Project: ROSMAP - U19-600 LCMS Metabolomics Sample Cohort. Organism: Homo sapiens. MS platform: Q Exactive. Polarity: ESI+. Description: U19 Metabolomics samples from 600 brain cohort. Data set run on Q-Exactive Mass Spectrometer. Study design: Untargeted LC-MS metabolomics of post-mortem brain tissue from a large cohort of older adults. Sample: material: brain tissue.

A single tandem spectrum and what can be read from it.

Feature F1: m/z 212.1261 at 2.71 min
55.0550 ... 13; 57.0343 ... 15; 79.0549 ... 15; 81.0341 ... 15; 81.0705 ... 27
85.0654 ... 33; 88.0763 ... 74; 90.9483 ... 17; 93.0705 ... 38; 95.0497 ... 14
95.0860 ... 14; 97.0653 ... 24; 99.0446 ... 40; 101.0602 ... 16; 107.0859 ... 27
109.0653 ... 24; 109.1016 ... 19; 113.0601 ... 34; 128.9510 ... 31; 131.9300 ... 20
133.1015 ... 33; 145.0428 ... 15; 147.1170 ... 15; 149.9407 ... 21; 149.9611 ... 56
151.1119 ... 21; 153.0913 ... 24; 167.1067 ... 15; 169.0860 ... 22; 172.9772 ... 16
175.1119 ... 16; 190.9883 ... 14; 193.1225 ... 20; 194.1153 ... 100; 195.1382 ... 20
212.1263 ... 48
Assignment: Precursor loses H2O to 194.1153. By mass alone: 101.0602 C5H9O2+, 88.0763 C4H10NO+, 85.0654 C5H9O+. Formula: undetermined. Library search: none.
